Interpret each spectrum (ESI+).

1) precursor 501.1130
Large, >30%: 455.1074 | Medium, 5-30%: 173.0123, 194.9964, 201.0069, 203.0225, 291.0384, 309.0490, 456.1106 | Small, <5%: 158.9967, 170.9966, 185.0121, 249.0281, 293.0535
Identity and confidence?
Reads as metal adduct ion. (p = 0.56). RT 0.3 min.

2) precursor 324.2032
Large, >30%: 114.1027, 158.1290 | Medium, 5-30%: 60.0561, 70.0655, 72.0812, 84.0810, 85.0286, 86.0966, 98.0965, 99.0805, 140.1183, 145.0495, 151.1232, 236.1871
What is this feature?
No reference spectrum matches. Candidate ion formulas, none certain: C15H26N5O3+, score 0.19. Small ions: 151.1232 C9H15N2+, 98.0965 C6H12N+, 86.0966 C5H12N+, 85.0286 C4H5O2+, 84.0810 C5H10N+, 72.0812 C4H10N+, 70.0655 C4H8N+. RT 0.5 min.

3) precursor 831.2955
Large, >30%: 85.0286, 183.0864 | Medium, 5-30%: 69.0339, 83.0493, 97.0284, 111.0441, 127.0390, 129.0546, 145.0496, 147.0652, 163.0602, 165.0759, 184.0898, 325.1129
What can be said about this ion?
Ion C30H55O26+, likely [M+H]+ of C30H54O26; structure open. (p = 0.74). RT 0.4 min.
Peak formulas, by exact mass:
  69.0339 C4H5O+
  83.0493 C5H7O+
  85.0286 C4H5O2+
  97.0284 C5H5O2+
  111.0441 C6H7O2+
  127.0390 C6H7O3+
  129.0546 C6H9O3+
  145.0496 C6H9O4+
  147.0652 C6H11O4+
  163.0602 C6H11O5+
  165.0759 C6H13O5+
  183.0864 C6H15O6+
  325.1129 C12H21O10+

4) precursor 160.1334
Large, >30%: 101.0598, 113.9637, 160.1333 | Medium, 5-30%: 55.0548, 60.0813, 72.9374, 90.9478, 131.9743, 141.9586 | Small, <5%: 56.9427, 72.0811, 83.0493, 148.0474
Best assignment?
The ion is C8H18NO2+. RT 0.4 min.

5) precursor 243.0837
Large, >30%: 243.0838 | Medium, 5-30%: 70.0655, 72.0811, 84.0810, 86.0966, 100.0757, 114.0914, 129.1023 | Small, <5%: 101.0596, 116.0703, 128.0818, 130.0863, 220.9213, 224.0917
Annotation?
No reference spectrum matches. Formula: undetermined. Small ions: 84.0810 C5H10N+, 72.0811 C4H10N+, 70.0655 C4H8N+. Commonly read as 84.0810 (lysine or pipecolate immonium), 70.0655 (proline immonium), though other structures fit. RT 0.4 min.

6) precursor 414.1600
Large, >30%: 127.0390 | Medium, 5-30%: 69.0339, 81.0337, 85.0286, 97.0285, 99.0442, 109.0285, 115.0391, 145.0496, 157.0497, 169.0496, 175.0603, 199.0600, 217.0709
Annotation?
Ion C15H28NO12+, likely [M+NH4]+ of C15H24O12; structure open. (p = 0.80). RT 0.4 min.
Peak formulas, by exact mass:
  69.0339 C4H5O+
  81.0337 C5H5O+
  85.0286 C4H5O2+
  97.0285 C5H5O2+
  99.0442 C5H7O2+
  109.0285 C6H5O2+
  115.0391 C5H7O3+
  127.0390 C6H7O3+
  145.0496 C6H9O4+
  157.0497 C7H9O4+
  169.0496 C8H9O4+
  175.0603 C7H11O5+
  199.0600 C9H11O5+
  217.0709 C9H13O6+ loss of C6H15NO6

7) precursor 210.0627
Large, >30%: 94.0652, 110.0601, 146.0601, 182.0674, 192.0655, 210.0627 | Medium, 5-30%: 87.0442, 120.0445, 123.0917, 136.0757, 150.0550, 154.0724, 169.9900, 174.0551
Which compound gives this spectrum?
Ion C7H8N5O3+, likely [M+H]+ of C7H7N5O3; structure open. This scan alone may not settle the call. (p = 0.82). RT 0.5 min.
Peak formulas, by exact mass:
  87.0442 C4H7O2+ loss of C3HN5O
  154.0724 C5H8N5O+ loss of C2O2
  182.0674 C6H8N5O2+ loss of CO
  210.0627 C7H8N5O3+ (precursor)
Structure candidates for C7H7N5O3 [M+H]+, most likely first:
  15% 2-amino-8-methyl-3,5-dihydropteridine-4,6,7-trione, Cn1c(=O)c(=O)[nH]c2c(=O)[nH]c(N)nc21
  7% 2-amino-3-methyl-5,8-dihydropteridine-4,6,7-trione, Cn1c(N)nc2[nH]c(=O)c(=O)[nH]c2c1=O
  3% Taylorflavin A, Cn1nc2[nH]c(=O)n(C)c(=O)c2nc1=O
  75% other

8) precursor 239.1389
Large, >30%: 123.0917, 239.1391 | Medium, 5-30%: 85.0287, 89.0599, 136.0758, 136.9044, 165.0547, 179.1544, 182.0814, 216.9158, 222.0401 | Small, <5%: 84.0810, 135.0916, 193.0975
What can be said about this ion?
Ion C12H19N2O3+, likely [M+H]+ of C12H18N2O3; structure open. (p = 0.77). RT 0.5 min.
Peak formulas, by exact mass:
  84.0810 C5H10N+ loss of C7H9NO3
  85.0287 C4H5O2+ loss of C8H14N2O
  123.0917 C7H11N2+ loss of C5H8O3
  135.0916 C8H11N2+ loss of C4H8O3
  136.0758 C8H10NO+ loss of C4H9NO2
  165.0547 C9H9O3+ loss of C3H10N2
  182.0814 C9H12NO3+ loss of C3H7N
  193.0975 C10H13N2O2+ loss of C2H6O
  239.1391 C12H19N2O3+ (precursor)
Structure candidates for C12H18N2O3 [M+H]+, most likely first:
  35% NCCCNC(Cc1ccc(O)cc1)C(=O)O
  65% other

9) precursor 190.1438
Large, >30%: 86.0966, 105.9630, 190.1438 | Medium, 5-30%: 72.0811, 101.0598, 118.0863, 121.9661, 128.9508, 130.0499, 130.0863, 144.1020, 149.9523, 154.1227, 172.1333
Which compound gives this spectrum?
Ion C9H20NO3+, likely [M+H]+ of C9H19NO3; structure open. This scan alone may not settle the call. (p = 0.90). RT 0.4 min.
Peak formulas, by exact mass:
  72.0811 C4H10N+ loss of C5H10O3
  86.0966 C5H12N+ loss of C4H8O3
  101.0598 C5H9O2+ loss of C4H11NO
  118.0863 C5H12NO2+ loss of C4H8O
  130.0863 C6H12NO2+ loss of C3H8O
  144.1020 C7H14NO2+ loss of C2H6O
  154.1227 C9H16NO+ loss of 2 H2O
  172.1333 C9H18NO2+ loss of H2O
  190.1438 C9H20NO3+ (precursor)
Structure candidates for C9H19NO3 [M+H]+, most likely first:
  13% CC(C)CC(NC(C)CO)C(=O)O
  87% other

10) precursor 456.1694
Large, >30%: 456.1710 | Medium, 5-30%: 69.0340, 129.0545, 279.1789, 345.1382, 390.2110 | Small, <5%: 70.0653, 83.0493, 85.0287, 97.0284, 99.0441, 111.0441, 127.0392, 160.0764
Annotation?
Ion C17H31N5NaO4S2+, likely [M+Na]+ of C17H31N5O4S2; structure open. Another ion of the same compound would help confirm this. (p = 0.81). RT 0.5 min.
Peak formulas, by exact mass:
  69.0340 C4H5O+
  70.0653 C4H8N+
  83.0493 C5H7O+
  85.0287 C4H5O2+
  97.0284 C5H5O2+
  99.0441 C5H7O2+
  111.0441 C6H7O2+
  127.0392 C6H7O3+
  129.0545 C6H9O3+
  160.0764 C10H10NO+
  279.1789 C12H24N4NaO2+ loss of C5H7NO2S2
  390.2110 C17H29N5NaO4+ loss of H2S2
  456.1710 C17H31N5NaO4S2+ (precursor)

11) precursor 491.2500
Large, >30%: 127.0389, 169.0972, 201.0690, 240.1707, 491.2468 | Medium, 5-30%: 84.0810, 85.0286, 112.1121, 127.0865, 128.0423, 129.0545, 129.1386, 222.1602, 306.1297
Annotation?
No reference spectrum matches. Formula: undetermined. Small ions: 129.1386 C7H17N2+, 112.1121 C7H14N+, 85.0286 C4H5O2+, 84.0810 C5H10N+. Commonly read as 84.0810 (lysine or pipecolate immonium), though other structures fit. RT 0.4 min.

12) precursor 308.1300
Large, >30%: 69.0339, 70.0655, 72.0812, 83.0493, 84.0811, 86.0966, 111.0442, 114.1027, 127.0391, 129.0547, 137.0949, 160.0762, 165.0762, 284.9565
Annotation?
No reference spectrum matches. Formula: undetermined. Small ions: 86.0966 C5H12N+, 84.0811 C5H10N+, 72.0812 C4H10N+, 70.0655 C4H8N+. Commonly read as 86.0966 (leucine or isoleucine immonium), 84.0811 (lysine or pipecolate immonium), 70.0655 (proline immonium), though other structures fit. RT 0.5 min.

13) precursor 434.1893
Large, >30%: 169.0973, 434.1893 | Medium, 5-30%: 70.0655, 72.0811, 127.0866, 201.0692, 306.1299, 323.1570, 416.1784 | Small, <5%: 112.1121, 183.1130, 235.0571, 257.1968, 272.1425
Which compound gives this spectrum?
Ion C17H32N5O4S2+, likely [M+H]+ of C17H31N5O4S2; structure open. Class: Carboxylic acids and derivatives. (p = 0.87). RT 0.4 min.
Peak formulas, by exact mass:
  70.0655 C4H8N+
  72.0811 C4H10N+
  112.1121 C7H14N+
  127.0866 C6H11N2O+
  169.0973 C8H13N2O2+
  183.1130 C9H15N2O2+
  257.1968 C12H25N4O2+ loss of C5H7NO2S2
  272.1425 C12H22N3O2S+ loss of C5H10N2O2S
  306.1299 C12H24N3O2S2+ loss of C5H8N2O2
  323.1570 C12H27N4O2S2+ loss of C5H5NO2
  416.1784 C17H30N5O3S2+ loss of H2O
  434.1893 C17H32N5O4S2+ (precursor)

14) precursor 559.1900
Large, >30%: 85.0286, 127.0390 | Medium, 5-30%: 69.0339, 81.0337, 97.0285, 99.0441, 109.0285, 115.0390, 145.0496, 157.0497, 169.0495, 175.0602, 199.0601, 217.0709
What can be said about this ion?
Best ion formula, uncertain: C21H35O17+. (p = 0.78). RT 0.4 min.
Peak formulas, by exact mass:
  69.0339 C4H5O+
  81.0337 C5H5O+
  85.0286 C4H5O2+
  97.0285 C5H5O2+
  99.0441 C5H7O2+
  109.0285 C6H5O2+
  115.0390 C5H7O3+
  127.0390 C6H7O3+
  145.0496 C6H9O4+
  157.0497 C7H9O4+
  169.0495 C8H9O4+
  175.0602 C7H11O5+
  199.0601 C9H11O5+
  217.0709 C9H13O6+

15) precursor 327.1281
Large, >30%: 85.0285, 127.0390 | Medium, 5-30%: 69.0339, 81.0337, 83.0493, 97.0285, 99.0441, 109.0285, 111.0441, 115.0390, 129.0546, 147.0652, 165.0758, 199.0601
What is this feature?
The ion is C12H23O10+. Class: Fatty Acyls. (p = 1.00). RT 0.4 min.
Peak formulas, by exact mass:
  69.0339 C4H5O+
  81.0337 C5H5O+
  83.0493 C5H7O+
  85.0285 C4H5O2+
  97.0285 C5H5O2+
  99.0441 C5H7O2+
  109.0285 C6H5O2+
  111.0441 C6H7O2+
  115.0390 C5H7O3+
  127.0390 C6H7O3+
  129.0546 C6H9O3+ loss of C6H14O7
  147.0652 C6H11O4+ loss of C6H12O6
  165.0758 C6H13O5+ loss of C6H10O5
  199.0601 C9H11O5+ loss of C3H12O5
Structure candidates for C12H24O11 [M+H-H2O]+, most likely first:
  28% maltitol, OCC(O)C(O)C(OC1OC(CO)C(O)C(O)C1O)C(O)CO
  3% alpha-Galf-(1->2)-Gal-OH, OCC(O)C(O)C(O)C(CO)OC1OC(C(O)CO)C(O)C1O
  69% other

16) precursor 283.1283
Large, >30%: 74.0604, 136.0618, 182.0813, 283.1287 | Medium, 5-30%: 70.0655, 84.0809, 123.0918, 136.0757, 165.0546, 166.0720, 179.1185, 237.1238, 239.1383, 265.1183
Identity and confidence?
[M+H]+ of C13H18N2O5; probably Thr-Tyr, CC(O)C(N)C(=O)NC(Cc1ccc(O)cc1)C(=O)O or a near isomer. Class: Carboxylic acids and derivatives. (p = 0.75). RT 0.5 min.
Peak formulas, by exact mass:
  70.0655 C4H8N+
  74.0604 C3H8NO+
  84.0809 C5H10N+ loss of C8H9NO5
  123.0918 C7H11N2+ loss of C6H8O5
  136.0757 C8H10NO+ loss of C5H9NO4
  165.0546 C9H9O3+ loss of C4H10N2O2
  166.0720 C5H12NO5+ loss of C8H7N
  179.1185 C10H15N2O+ loss of C3H4O4
  182.0813 C9H12NO3+ loss of C4H7NO2
  237.1238 C12H17N2O3+ loss of CH2O2
  239.1383 C12H19N2O3+ loss of CO2
  265.1183 C13H17N2O4+ loss of H2O
  283.1287 C13H19N2O5+ (precursor)
Structure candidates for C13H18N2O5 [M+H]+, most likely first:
  75% Thr-Tyr, CC(O)C(N)C(=O)NC(Cc1ccc(O)cc1)C(=O)O
  25% other

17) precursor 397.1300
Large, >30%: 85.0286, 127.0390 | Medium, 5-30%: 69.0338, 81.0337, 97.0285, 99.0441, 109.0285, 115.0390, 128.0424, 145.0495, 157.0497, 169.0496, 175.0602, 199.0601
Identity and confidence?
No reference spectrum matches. Candidate ion formulas, none certain: C22H21O7+, score 0.25. Small ions: 115.0390 C5H7O3+, 85.0286 C4H5O2+. RT 0.4 min.

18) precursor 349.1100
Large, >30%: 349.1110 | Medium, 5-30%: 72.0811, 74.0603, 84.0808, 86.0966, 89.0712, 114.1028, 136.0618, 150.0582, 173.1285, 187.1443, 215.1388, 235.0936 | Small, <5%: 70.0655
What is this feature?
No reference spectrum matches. Formula: undetermined. Small ions: 89.0712 C3H9N2O+, 86.0966 C5H12N+, 84.0808 C5H10N+, 74.0603 C3H8NO+, 72.0811 C4H10N+, 70.0655 C4H8N+. Commonly read as 86.0966 (leucine or isoleucine immonium), 84.0808 (lysine or pipecolate immonium), 70.0655 (proline immonium), though other structures fit. RT 0.5 min.

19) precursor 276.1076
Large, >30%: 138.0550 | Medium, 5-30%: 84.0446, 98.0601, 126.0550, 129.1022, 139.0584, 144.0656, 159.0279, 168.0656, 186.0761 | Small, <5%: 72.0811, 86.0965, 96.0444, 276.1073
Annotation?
[M+H-H2O]+ of C11H19NO8, probably N-Acetylmuramic Acid, CC(=O)NC1C(O)OC(CO)C(O)C1OC(C)C(=O)O. Class: Organooxygen compounds. (p = 0.75). RT 0.4 min.
Peak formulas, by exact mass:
  72.0811 C4H10N+
  84.0446 C4H6NO+ loss of C7H12O6
  86.0965 C5H12N+ loss of C6H6O7
  96.0444 C5H6NO+ loss of C6H12O6
  98.0601 C5H8NO+ loss of C6H10O6
  126.0550 C6H8NO2+ loss of C5H10O5
  138.0550 C7H8NO2+ loss of C4H10O5
  144.0656 C6H10NO3+ loss of C5H8O4
  159.0279 C6H7O5+ loss of C5H11NO2
  168.0656 C8H10NO3+ loss of C3H8O4
  186.0761 C8H12NO4+ loss of C3H6O3
  276.1073 C11H18NO7+ (precursor)
Structure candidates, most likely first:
  75% N-Acetylmuramic Acid, CC(=O)NC1C(O)OC(CO)C(O)C1OC(C)C(=O)O as [M+H-H2O]+
  13% CC(O)=NC1C2OCC(O2)C(O)C1OC(C)C(=O)O as [M+H]+
  12% other

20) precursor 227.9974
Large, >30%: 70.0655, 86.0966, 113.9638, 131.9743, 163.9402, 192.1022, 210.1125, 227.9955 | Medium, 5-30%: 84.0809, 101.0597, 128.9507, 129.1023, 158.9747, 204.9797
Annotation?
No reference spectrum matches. Formula: undetermined. RT 0.5 min.

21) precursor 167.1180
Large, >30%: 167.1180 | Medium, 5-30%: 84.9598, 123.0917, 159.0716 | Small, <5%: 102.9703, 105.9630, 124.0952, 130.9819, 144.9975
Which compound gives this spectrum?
Best ion formula, uncertain: C9H15N2O+. (p = 0.82). RT 0.4 min.
Peak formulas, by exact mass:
  123.0917 C7H11N2+ loss of C2H4O
  167.1180 C9H15N2O+ (precursor)

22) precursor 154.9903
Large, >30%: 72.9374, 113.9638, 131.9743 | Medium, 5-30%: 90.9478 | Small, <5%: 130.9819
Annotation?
Reads as inorganic or metal-containing ion. (p = 0.80). RT 0.5 min.

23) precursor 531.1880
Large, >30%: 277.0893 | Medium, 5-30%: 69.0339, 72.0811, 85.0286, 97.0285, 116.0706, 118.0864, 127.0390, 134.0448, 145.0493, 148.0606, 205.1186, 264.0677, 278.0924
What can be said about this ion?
Ion C18H36NaO16+, likely [2M+Na]+ of C9H18O8; structure open. Another ion of the same compound would help confirm this. (p = 0.88). RT 0.3 min.
Peak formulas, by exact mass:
  69.0339 C4H5O+
  85.0286 C4H5O2+
  97.0285 C5H5O2+
  127.0390 C6H7O3+
  145.0493 C6H9O4+
  277.0893 C9H18NaO8+

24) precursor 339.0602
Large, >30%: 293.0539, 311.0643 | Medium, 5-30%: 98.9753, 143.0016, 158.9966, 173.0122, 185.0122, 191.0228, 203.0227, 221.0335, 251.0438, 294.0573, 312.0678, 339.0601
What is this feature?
Reads as metal adduct ion. (p = 0.72). RT 0.3 min.

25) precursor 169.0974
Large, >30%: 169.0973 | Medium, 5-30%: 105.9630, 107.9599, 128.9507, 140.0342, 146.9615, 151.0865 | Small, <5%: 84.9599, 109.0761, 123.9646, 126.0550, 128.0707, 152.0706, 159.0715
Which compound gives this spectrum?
Ion C8H13N2O2+, likely [M+H]+ of C8H12N2O2; structure open. RT 0.5 min.

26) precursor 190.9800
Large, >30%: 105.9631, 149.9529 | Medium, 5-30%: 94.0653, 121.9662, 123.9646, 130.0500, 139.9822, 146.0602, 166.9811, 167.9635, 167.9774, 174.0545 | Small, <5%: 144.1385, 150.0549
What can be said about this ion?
Reads as inorganic or metal-containing ion. (p = 0.80). RT 0.5 min.

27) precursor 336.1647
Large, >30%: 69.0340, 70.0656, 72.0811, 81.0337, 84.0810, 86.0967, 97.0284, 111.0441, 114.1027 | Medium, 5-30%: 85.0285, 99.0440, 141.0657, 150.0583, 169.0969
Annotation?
Best ion formula, uncertain: C13H23N5NaO4+. Another ion of the same compound would help confirm this. (p = 0.71). RT 0.5 min.
Peak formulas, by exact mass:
  69.0340 C4H5O+
  70.0656 C4H8N+
  72.0811 C4H10N+
  81.0337 C5H5O+
  84.0810 C5H10N+
  85.0285 C4H5O2+
  86.0967 C5H12N+
  97.0284 C5H5O2+
  99.0440 C5H7O2+
  111.0441 C6H7O2+
  114.1027 C5H12N3+
  141.0657 C6H9N2O2+ loss of C7H14N3NaO2
  169.0969 C8H13N2O2+ loss of C5H10N3NaO2

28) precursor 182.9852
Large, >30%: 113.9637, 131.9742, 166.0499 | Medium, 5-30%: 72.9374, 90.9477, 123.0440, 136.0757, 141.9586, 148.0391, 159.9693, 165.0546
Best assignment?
Reads as inorganic or metal-containing ion. (p = 0.80). RT 0.4 min.

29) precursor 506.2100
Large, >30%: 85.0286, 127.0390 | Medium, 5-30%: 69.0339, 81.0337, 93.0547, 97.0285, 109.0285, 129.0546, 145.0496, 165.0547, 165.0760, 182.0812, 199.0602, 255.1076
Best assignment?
Best ion formula, uncertain: C18H36NO15+. (p = 0.78). RT 0.4 min.
Peak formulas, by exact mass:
  69.0339 C4H5O+
  81.0337 C5H5O+
  85.0286 C4H5O2+
  93.0547 C3H9O3+
  97.0285 C5H5O2+
  109.0285 C6H5O2+
  127.0390 C6H7O3+
  129.0546 C6H9O3+
  145.0496 C6H9O4+
  165.0547 C9H9O3+
  165.0760 C6H13O5+
  182.0812 C9H12NO3+
  199.0602 C9H11O5+
  255.1076 C9H19O8+

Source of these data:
Species: Rattus norvegicus
Mass spectrometer: Q Exactive
Study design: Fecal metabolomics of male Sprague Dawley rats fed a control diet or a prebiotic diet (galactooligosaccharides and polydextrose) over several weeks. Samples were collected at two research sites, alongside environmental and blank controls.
Run details: material: feces
Project: ONR RatStudy
MassIVE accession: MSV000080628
